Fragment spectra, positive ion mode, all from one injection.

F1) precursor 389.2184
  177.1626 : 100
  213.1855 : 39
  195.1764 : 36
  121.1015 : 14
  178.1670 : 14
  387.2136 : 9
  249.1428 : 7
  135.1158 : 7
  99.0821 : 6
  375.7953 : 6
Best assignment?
Ion formula C19H33O8+; adduct and structure open. A better scan would help confirm this. RT 258 s.

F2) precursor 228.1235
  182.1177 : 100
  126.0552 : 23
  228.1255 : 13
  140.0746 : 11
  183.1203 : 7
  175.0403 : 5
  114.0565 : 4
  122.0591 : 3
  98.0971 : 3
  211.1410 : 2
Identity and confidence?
Ion formula C11H18NO4+; adduct and structure open. A better scan would help confirm this. RT 264 s.
Annotated peaks: 114.0565: C5H8NO2+; 126.0552: C6H8NO2+; 182.1177: C10H16NO2+; 228.1255: C11H18NO4+ (precursor)

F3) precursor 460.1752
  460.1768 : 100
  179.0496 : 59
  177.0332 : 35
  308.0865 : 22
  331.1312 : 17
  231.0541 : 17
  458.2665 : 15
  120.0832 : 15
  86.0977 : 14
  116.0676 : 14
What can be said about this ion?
Neutral losses: C5H7NO3 to 331.1312. Small ions: 86.0977 C5H12N+. Possible markers: 86.0977 (leucine or isoleucine immonium). RT 244 s.

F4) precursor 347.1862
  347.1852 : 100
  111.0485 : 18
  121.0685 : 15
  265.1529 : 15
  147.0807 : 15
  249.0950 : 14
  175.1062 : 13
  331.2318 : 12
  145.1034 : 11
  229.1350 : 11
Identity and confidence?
Likely formula C20H26O5 ([M+H]+, ion C20H27O5+). Some main peaks are unassigned, so the spectrum may be mixed. RT 269 s.

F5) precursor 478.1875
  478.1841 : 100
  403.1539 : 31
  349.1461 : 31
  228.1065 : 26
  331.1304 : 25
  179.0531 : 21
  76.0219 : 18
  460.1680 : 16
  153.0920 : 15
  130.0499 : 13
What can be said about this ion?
Neutral losses: C2H5NO2 to 403.1539, C5H7NO3 to 349.1461. Small ions: 130.0499 C5H8NO3+. RT 256 s.

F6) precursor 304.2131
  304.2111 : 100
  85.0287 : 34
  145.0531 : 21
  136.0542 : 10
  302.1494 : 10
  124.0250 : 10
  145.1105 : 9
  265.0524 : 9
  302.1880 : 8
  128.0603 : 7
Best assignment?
Ion formula C15H30NO5+; adduct and structure open. A better scan would help confirm this. RT 247 s.

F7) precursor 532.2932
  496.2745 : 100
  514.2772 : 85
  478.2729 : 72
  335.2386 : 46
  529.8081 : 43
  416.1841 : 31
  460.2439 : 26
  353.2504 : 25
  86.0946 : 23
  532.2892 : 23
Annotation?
Ion formula C26H46NO8S+; adduct and structure open. A better scan would help confirm this. RT 278 s.

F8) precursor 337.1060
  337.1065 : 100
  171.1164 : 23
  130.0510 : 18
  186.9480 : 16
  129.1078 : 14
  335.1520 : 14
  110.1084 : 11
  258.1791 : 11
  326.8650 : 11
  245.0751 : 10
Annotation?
Best ion formula, uncertain: C20H17O5+. A better scan would help confirm this. RT 239 s.

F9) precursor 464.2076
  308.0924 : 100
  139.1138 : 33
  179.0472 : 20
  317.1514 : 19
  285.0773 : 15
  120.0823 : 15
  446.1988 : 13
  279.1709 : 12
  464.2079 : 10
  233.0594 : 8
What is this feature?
[M+H]+ of C19H33N3O8S; a weak lead is 4-hydroxynonenal glutathione, CCCCCC(O)C(CC=O)SCC(NC(=O)CCC(N)C(=O)O)C(=O)NCC(=O)O or something close to it. Likely class: Carboxylic acids and derivatives. RT 244 s.
Chance of each structure for C19H33N3O8S [M+H]+: GSHNA, CCCCCC1OC(O)CC1SCC(NC(=O)CCC(N)C(=O)O)C(=O)NCC(=O)O (0.30); 4-hydroxynonenal glutathione, CCCCCC(O)C(CC=O)SCC(NC(=O)CCC(N)C(=O)O)C(=O)NCC(=O)O (0.08); not listed (0.62)
Annotated peaks: 120.0823: C8H10N+; 279.1709: C15H23N2O3+; 285.0773: C8H17N2O7S+; 308.0924: C10H18N3O6S+; 317.1514: C17H21N2O4+; 446.1988: C19H32N3O7S+; 464.2079: C19H34N3O8S+ (precursor)

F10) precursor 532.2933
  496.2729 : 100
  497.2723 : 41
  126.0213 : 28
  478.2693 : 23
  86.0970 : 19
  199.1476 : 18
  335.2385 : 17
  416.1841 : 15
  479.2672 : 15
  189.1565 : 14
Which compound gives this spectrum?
Best ion formula, uncertain: C26H46NO8S+. Likely class: Steroids and steroid derivatives. RT 281 s.
Chance of each structure for C26H45NO8S [M+H]+: CC(CCC(=O)NCCS(=O)(=O)O)C1CCC2(O)C3C(O)CC4CC(O)CC(O)C4(C)C3CCC12C (0.14); CCC12CCC(O)CC1C(O)C(O)C1C3CCC(C(C)CCC(=O)NCCS(=O)(=O)O)C3C(O)CC12 (0.06); CC(CCC(=O)NCCS(=O)(=O)O)C1CCC2C3C(O)CC4C(O)C(O)CCC4(C)C3CC(O)C12C (0.04); not listed (0.76)
Annotated peaks: 86.0970: C5H12N+; 126.0213: C2H8NO3S+; 199.1476: C15H19+; 335.2385: C24H31O+; 479.2672: C23H43O8S+; 496.2729: C26H42NO6S+

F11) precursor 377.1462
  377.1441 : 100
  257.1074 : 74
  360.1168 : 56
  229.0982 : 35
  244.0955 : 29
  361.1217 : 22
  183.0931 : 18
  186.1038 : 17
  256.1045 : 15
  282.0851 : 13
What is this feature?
Best ion formula, uncertain: C17H21N4O6+. A better scan would help confirm this. RT 247 s.
Annotated peaks: 183.0931: C12H11N2+; 186.1038: C11H12N3+; 229.0982: C13H13N2O2+; 256.1045: C11H16N2O5+•; 257.1074: C15H15NO3+•; 282.0851: C12H14N2O6+•; 377.1441: C17H21N4O6+ (precursor)

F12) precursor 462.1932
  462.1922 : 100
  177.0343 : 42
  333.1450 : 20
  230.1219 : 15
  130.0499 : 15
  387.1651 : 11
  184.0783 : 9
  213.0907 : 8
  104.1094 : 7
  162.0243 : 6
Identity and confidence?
Small ions: 130.0499 C5H8NO3+. RT 264 s.

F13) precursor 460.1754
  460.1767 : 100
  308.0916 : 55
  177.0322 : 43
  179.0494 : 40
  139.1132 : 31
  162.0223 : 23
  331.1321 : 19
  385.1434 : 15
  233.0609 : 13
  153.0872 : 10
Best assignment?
Tentative formulas, best first: C19H30N3O8S+ (92% of fragment height). Neutral losses: C2H5NO2 to 385.1434, C5H7NO3 to 331.1321. Small ions: 139.1132 C9H15O+. RT 243 s.

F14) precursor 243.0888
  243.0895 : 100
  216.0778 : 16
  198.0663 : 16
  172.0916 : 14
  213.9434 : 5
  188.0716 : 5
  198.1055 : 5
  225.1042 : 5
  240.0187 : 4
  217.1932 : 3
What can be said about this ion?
[M+H]+ of C12H10N4O2; best candidate, uncertain: lumichrome, Cc1cc2nc3[nH]c(=O)[nH]c(=O)c3nc2cc1C. RT 263 s.

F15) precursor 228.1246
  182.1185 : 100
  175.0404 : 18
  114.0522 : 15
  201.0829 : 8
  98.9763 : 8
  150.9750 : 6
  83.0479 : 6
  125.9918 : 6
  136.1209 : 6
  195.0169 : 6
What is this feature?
Likely formula C11H17NO4 ([M+H]+, ion C11H18NO4+). A better scan would help confirm this. RT 266 s.
Chance of each structure for C11H17NO4 [M+H]+: 2-(2,6-dioxopiperidin-1-yl)-4-methylpentanoic acid, CC(C)CC(C(=O)O)N1C(=O)CCCC1=O (0.13); 2-(2,6-dioxopiperidin-1-yl)-3-methylpentanoic acid, CCC(C)C(C(=O)O)N1C(=O)CCCC1=O (0.12); 2-(2,6-dioxopiperidin-1-yl)hexanoic acid, CCCCC(C(=O)O)N1C(=O)CCCC1=O (0.07); not listed (0.68)
Annotated peaks: 182.1185: C10H16NO2+

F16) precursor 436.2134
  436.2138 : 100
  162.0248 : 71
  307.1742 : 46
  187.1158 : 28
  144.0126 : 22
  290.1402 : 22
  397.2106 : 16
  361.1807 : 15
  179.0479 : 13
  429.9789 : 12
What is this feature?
[M+H]+ of C18H33N3O7S; a weak lead is Glutamyl-S-(C8H17O)-cysteinylglycine, CCCCCCCC(O)SCC(NC(=O)CCC(N)C(=O)O)C(=O)NCC(=O)O or something close to it. Likely class: Carboxylic acids and derivatives. RT 258 s.
Chance of each structure for C18H33N3O7S [M+H]+: Glutamyl-S-(C8H17O)-cysteinylglycine, CCCCCCCC(O)SCC(NC(=O)CCC(N)C(=O)O)C(=O)NCC(=O)O (0.14); NC(CCC(=O)NC(CSCCCCCCCCO)C(=O)NCC(=O)O)C(=O)O (in silico) (0.08); not listed (0.78)
Annotated peaks: 144.0126: C5H6NO2S+; 162.0248: C8H6N2S+•; 179.0479: C5H11N2O3S+; 187.1158: C10H19OS+; 290.1402: C16H20NO4+; 361.1807: C16H29N2O5S+; 436.2138: C18H34N3O7S+ (precursor)

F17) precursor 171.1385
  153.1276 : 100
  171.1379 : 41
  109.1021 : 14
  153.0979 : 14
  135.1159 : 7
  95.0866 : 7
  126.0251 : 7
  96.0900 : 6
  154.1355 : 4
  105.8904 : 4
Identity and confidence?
Likely formula C10H18O2 ([M+H]+, ion C10H19O2+). A better scan would help confirm this. RT 291 s.
Chance of each structure for C10H18O2 [M+H]+: delta-Decalactone, CCCCCC1CCCC(=O)O1 (0.08); 7-butan-2-yloxepan-2-one, CCC(C)C1CCCCC(=O)O1 (0.07); gamma-Decalactone, CCCCCCC1CCC(=O)O1 (0.04); not listed (0.81)
Annotated peaks: 95.0866: C7H11+; 109.1021: C8H13+; 153.1276: C10H17O+; 171.1379: C10H19O2+ (precursor)

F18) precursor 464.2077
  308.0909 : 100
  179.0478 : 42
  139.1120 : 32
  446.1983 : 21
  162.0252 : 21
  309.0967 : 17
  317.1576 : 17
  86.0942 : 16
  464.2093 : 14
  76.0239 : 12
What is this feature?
Likely 4-hydroxynonenal glutathione, CCCCCC(O)C(CC=O)SCC(NC(=O)CCC(N)C(=O)O)C(=O)NCC(=O)O or a close isomer (C19H33N3O8S, [M+H]+). Likely class: Carboxylic acids and derivatives. RT 242 s.
Chance of each structure for C19H33N3O8S [M+H]+: GSHNA, CCCCCC1OC(O)CC1SCC(NC(=O)CCC(N)C(=O)O)C(=O)NCC(=O)O (0.30); 4-hydroxynonenal glutathione, CCCCCC(O)C(CC=O)SCC(NC(=O)CCC(N)C(=O)O)C(=O)NCC(=O)O (0.24); not listed (0.46)
Annotated peaks: 139.1120: C9H15O+; 162.0252: C8H6N2S+•; 179.0478: C5H11N2O3S+; 308.0909: C10H18N3O6S+; 446.1983: C19H32N3O7S+; 464.2093: C19H34N3O8S+ (precursor)

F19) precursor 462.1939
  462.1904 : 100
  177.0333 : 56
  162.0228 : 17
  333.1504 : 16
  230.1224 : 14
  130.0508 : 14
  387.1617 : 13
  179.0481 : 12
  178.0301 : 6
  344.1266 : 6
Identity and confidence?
Neutral losses: C2H5NO2 to 387.1617, C5H7NO3 to 333.1504. Small ions: 130.0508 C5H8NO3+. RT 267 s.

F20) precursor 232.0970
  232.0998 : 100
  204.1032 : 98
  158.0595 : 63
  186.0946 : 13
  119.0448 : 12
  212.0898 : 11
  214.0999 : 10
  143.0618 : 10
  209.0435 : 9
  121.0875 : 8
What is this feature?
Tentative formulas, best first: C13H14NO3+ (32% of fragment height). The first would be C13H13NO3 as [M+H]+. Assuming C13H14NO3+: assigned ions: 204.1032 C12H14NO2+, 158.0595 C10H8NO+. Neutral losses: CO to 204.1032. RT 254 s.

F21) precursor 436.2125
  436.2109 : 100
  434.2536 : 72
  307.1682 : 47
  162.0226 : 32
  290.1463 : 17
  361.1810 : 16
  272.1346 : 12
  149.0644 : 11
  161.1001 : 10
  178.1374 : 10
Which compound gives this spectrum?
Likely formula C18H33N3O7S ([M+H]+, ion C18H34N3O7S+). Likely class: Carboxylic acids and derivatives. A better scan would help confirm this. RT 262 s.
Annotated peaks: 149.0644: C6H13O2S+; 161.1001: C8H17OS+; 162.0226: C5H8NO3S+; 178.1374: C7H20N3S+; 272.1346: C16H20N2S+•; 307.1682: C13H27N2O4S+; 361.1810: C16H29N2O5S+; 436.2109: C18H34N3O7S+ (precursor)

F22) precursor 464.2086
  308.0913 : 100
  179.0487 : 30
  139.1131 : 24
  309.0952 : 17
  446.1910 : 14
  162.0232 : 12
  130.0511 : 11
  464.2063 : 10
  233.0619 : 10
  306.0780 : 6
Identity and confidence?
Likely 4-hydroxynonenal glutathione, CCCCCC(O)C(CC=O)SCC(NC(=O)CCC(N)C(=O)O)C(=O)NCC(=O)O or a close isomer (C19H33N3O8S, [M+H]+). Likely class: Carboxylic acids and derivatives. RT 240 s.
Chance of each structure for C19H33N3O8S [M+H]+: GSHNA, CCCCCC1OC(O)CC1SCC(NC(=O)CCC(N)C(=O)O)C(=O)NCC(=O)O (0.30); 4-hydroxynonenal glutathione, CCCCCC(O)C(CC=O)SCC(NC(=O)CCC(N)C(=O)O)C(=O)NCC(=O)O (0.24); not listed (0.46)
Annotated peaks: 130.0511: C5H8NO3+; 139.1131: C9H15O+; 162.0232: C5H8NO3S+; 233.0619: C16H9O2+; 308.0913: C10H18N3O6S+; 464.2063: C19H34N3O8S+ (precursor)

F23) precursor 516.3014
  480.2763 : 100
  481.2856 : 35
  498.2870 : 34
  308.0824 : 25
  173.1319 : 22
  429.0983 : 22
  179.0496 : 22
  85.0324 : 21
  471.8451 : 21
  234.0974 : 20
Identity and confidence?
Best ion formula, uncertain: C26H46NO7S+. RT 286 s.
Annotated peaks: 173.1319: C13H17+; 179.0496: C13H7O+; 308.0824: C11H18NO7S+; 480.2763: C26H42NO5S+; 481.2856: C26H43NO5S+•; 498.2870: C26H44NO6S+

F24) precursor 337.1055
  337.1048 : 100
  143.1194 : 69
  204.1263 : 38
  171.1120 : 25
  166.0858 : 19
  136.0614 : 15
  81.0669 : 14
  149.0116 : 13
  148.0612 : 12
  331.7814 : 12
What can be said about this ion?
Small ions: 143.1194 C7H15N2O+. RT 240 s.

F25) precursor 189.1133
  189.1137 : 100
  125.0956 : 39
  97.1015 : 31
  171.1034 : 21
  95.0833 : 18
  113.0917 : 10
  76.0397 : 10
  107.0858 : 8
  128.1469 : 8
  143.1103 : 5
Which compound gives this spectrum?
Likely formula C9H16O4 ([M+H]+, ion C9H17O4+). A better scan would help confirm this. RT 262 s.
Annotated peaks: 97.1015: C7H13+; 107.0858: C8H11+; 125.0956: C8H13O+; 171.1034: C9H15O3+; 189.1137: C9H17O4+ (precursor)

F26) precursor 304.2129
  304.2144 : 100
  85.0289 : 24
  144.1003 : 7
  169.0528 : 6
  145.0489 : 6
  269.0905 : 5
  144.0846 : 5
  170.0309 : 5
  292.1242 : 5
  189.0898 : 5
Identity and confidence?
Best ion formula, uncertain: C15H30NO5+. A better scan would help confirm this. RT 240 s.

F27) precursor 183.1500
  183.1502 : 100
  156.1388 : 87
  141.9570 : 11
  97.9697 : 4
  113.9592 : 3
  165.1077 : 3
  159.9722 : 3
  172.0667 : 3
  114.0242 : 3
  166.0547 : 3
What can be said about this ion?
Likely formula C10H18N2O ([M+H]+, ion C10H19N2O+). A better scan would help confirm this. RT 270 s.
Annotated peaks: 156.1388: C9H18NO+; 183.1502: C10H19N2O+ (precursor)

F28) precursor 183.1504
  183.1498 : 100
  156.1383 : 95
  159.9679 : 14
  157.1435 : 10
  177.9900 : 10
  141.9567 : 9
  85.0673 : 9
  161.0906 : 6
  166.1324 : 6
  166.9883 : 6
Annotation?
Likely formula C10H18N2O ([M+H]+, ion C10H19N2O+). A better scan would help confirm this. RT 272 s.
Annotated peaks: 156.1383: C9H18NO+; 183.1498: C10H19N2O+ (precursor)

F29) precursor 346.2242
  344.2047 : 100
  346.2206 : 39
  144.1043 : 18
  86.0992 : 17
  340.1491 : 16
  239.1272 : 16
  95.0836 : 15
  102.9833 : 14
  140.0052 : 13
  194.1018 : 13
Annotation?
Unknown. RT 252 s.

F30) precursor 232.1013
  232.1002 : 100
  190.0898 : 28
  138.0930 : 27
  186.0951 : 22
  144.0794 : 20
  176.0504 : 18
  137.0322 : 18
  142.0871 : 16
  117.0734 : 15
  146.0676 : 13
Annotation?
Best ion formula, uncertain: C10H18NO3S+. A better scan would help confirm this. RT 276 s.
Annotated peaks: 117.0734: C6H13S+; 138.0930: C8H12NO+; 142.0871: C7H12NO2+; 186.0951: C9H16NOS+; 190.0898: C8H16NO2S+; 232.1002: C10H18NO3S+ (precursor)

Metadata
Sample origin: Mus musculus
Mass spectrometer: maXis
Run details: material: liver
Dataset: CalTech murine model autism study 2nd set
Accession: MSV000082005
